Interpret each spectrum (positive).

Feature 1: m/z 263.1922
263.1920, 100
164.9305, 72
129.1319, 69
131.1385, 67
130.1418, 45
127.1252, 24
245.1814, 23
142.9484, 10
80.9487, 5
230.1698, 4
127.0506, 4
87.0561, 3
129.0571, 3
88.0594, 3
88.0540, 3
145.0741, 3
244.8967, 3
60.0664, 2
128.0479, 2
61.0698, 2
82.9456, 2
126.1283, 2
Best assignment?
Losses from the precursor: H2O to 245.1814. Formula: undetermined. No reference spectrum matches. Observed at 0.7 min.

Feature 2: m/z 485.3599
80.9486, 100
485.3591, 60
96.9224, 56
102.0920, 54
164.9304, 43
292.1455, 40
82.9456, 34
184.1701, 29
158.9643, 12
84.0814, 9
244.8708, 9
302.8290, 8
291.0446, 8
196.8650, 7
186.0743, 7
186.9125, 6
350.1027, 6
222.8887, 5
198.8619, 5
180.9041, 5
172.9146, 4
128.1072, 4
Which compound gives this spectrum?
Ion formula C26H49N2O6+; adduct and structure open. A better scan would help confirm this. Much of the strong signal is not assigned to this ion. Observed at 0.7 min.

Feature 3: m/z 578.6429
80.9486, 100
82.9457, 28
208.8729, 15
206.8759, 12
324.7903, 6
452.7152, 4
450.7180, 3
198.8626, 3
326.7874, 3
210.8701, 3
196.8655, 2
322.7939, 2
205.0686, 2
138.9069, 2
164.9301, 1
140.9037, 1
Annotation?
Likely inorganic or metal-containing ion. Estimated probability 0.80. Observed at 0.8 min.

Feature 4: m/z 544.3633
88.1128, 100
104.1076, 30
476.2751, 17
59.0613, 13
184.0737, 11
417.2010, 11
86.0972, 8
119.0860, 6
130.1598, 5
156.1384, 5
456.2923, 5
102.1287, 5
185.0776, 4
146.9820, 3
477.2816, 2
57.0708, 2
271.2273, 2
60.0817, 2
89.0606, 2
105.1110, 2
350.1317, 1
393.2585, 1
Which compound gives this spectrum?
Small ions: 119.0860 C9H11+, 104.1076 C5H14NO+, 88.1128 C5H14N+, 86.0972 C5H12N+. Tentative formulas, best first: C32H50NO6+ (60% of fragment height). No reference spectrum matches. Observed at 1.1 min.

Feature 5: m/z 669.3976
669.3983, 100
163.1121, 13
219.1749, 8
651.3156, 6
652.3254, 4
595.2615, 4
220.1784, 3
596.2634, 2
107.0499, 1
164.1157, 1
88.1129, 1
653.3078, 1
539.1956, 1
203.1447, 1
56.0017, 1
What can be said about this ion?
C34H62KO10+; most likely C34H62O10 as [M+K]+. No structure assigned. This ion alone may not settle the call. Estimated probability 0.89. Observed at 1.6 min.
Peak formulas, by exact mass: 669.3983 C34H62KO10+ precursor; 219.1749 C15H23O+; 203.1447 C14H19O+; 163.1121 C11H15O+; 107.0499 C7H7O+

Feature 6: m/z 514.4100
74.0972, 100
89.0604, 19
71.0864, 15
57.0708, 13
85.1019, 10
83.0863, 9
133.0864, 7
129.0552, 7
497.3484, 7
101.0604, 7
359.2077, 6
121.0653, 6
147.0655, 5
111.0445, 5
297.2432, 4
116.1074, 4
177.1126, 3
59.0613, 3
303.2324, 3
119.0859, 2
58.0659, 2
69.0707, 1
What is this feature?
Tentative composition C29H56NO6+. Possibly formed in the source. Estimated probability 0.75. Observed at 1.6 min.
Peak formulas, by exact mass: 297.2432 C18H33O3+; 147.0655 C6H11O4+; 129.0552 C6H9O3+; 121.0653 C8H9O+; 111.0445 C6H7O2+; 101.0604 C5H9O2+; 85.1019 C6H13+; 83.0863 C6H11+; 74.0972 C4H12N+; 71.0864 C5H11+; 57.0708 C4H9+

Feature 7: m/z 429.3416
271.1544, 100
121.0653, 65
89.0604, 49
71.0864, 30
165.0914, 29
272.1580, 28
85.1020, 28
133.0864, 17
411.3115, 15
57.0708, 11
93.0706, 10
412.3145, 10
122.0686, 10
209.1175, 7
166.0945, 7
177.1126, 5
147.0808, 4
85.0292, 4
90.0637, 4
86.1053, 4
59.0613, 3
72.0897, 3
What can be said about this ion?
Tentative composition C24H46NO5+. What was isolated is the M+1 isotope of that ion. Estimated probability 0.71. Observed at 1.7 min.

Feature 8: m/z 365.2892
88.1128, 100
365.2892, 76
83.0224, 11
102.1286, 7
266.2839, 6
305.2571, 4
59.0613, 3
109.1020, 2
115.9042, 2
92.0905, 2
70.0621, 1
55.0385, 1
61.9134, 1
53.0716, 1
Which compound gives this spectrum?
Small ions: 102.1286 C6H16N+, 88.1128 C5H14N+. Formula: undetermined. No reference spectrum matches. Observed at 1.9 min.

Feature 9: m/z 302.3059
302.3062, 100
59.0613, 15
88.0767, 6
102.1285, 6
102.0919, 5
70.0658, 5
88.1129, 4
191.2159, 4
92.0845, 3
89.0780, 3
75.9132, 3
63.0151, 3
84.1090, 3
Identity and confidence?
Ion formula C18H40NO2+; adduct and structure open. Observed at 2.9 min.

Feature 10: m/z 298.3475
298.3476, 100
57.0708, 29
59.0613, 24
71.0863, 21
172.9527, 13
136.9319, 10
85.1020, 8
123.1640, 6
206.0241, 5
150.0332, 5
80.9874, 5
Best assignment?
Ion formula C20H44N+; adduct and structure open. Observed at 3.6 min.

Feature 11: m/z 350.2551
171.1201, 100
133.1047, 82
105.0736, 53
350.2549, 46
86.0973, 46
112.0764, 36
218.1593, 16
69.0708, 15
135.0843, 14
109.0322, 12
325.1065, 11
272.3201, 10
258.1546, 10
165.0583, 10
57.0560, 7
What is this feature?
Small ions: 112.0764 C6H10NO+, 86.0973 C5H12N+, 69.0708 C5H9+. Formula: undetermined. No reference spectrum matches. Observed at 3.8 min.

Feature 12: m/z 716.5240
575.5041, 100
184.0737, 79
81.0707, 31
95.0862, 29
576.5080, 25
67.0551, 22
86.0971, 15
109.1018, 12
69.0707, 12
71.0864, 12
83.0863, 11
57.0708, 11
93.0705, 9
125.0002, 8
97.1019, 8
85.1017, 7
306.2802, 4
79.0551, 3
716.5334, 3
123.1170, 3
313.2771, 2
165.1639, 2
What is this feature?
Ion formula C39H75NO8P+; adduct and structure open. Estimated probability 1.00. Observed at 8.3 min.
Peak formulas, by exact mass: 716.5334 C39H75NO8P+ precursor; 184.0737 C5H15NO4P+; 125.0002 C2H6O4P+; 109.1018 C8H13+; 97.1019 C7H13+; 95.0862 C7H11+; 93.0705 C7H9+; 86.0971 C5H12N+; 85.1017 C6H13+; 83.0863 C6H11+; 81.0707 C6H9+; 71.0864 C5H11+; 69.0707 C5H9+; 67.0551 C5H7+; 57.0708 C4H9+

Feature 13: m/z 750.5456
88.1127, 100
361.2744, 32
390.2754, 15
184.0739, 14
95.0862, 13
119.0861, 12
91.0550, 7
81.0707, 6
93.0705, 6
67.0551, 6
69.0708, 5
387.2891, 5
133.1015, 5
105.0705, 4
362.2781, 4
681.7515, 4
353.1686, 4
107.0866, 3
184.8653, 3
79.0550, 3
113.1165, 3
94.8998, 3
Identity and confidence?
Tentative composition C43H77NO7P+. Estimated probability 0.78. Observed at 9.0 min.
Peak formulas, by exact mass: 361.2744 C23H37O3+; 184.0739 C5H15NO4P+; 133.1015 C10H13+; 119.0861 C9H11+; 105.0705 C8H9+; 95.0862 C7H11+; 93.0705 C7H9+; 91.0550 C7H7+; 88.1127 C5H14N+; 81.0707 C6H9+; 69.0708 C5H9+; 67.0551 C5H7+

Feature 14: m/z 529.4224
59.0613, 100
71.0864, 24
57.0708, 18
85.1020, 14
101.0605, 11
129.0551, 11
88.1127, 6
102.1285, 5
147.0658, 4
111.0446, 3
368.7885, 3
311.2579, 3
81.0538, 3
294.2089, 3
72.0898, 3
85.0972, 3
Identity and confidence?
Tentative composition C29H57N2O6+. This ion alone may not settle the call. Estimated probability 0.55. Observed at 13.4 min.
Peak formulas, by exact mass: 129.0551 C6H9O3+; 102.1285 C6H16N+; 101.0605 C5H9O2+; 88.1127 C5H14N+; 85.1020 C6H13+; 71.0864 C5H11+; 59.0613 C2H7N2+; 57.0708 C4H9+

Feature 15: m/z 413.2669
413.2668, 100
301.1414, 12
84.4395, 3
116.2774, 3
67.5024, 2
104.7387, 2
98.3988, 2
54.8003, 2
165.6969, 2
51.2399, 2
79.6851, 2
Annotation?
Ion formula C24H38NaO4+; adduct and structure open. A better scan would help confirm this. Observed at 17.0 min.

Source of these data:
Organism: Homo sapiens
Study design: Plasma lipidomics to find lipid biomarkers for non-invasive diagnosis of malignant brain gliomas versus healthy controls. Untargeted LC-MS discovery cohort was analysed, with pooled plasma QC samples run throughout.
Material: plasma
Method: positive mode (ESI+)
Extract: chloroform/methanol (2:1)
Dataset: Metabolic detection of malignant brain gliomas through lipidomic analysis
